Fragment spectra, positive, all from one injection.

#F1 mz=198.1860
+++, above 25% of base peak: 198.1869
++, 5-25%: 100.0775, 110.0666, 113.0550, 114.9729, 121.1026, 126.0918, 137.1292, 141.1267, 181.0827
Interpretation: Low-mass fragments fit 126.0918 C7H12NO+. Formula: undetermined. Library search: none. It comes off at 165 s.

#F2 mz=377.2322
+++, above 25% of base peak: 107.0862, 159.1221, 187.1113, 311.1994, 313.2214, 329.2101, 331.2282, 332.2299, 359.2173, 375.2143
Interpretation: The ion is C22H33O5+. It comes off at 166 s.

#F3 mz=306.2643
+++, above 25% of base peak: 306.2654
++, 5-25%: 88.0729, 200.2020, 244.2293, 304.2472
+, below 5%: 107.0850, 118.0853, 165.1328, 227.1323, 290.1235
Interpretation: Ion formula probably C16H36NO4+. This spectrum alone may not be enough to confirm it. It comes off at 168 s.

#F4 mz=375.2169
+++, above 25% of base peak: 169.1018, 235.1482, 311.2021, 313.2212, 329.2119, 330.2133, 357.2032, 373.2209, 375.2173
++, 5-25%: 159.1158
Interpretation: The ion is C22H31O5+. This scan alone may not settle the call. It comes off at 168 s.

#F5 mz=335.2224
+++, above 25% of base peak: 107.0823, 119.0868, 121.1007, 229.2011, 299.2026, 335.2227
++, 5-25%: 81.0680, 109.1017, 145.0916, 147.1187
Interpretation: Ion C20H31O4+, likely [M+H]+ of C20H30O4; structure open. Some main peaks are unassigned, so the spectrum may be mixed. It comes off at 177 s.

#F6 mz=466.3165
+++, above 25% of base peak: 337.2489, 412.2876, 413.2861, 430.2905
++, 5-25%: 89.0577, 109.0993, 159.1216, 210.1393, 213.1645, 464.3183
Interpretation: Ion C26H44NO6+, likely [M+NH4]+ of C26H40O6; structure open. It comes off at 184 s.

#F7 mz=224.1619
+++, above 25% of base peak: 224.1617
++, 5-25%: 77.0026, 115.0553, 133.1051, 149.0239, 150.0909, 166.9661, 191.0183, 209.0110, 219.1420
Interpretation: Ion formula probably C11H23NNaO2+. This ion alone may not settle the call. It comes off at 189 s.

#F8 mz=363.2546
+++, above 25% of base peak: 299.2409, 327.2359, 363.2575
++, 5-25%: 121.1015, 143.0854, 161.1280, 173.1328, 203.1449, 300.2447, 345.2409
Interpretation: The ion is C22H35O4+. This scan alone may not settle the call. It comes off at 192 s.

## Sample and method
Organism or sample type: Homo sapiens
Mass spectrometer: maXis
Extract: 90% ethanol
Material: feces (swab extract)
Data set: AMG 500 09202016
Keywords: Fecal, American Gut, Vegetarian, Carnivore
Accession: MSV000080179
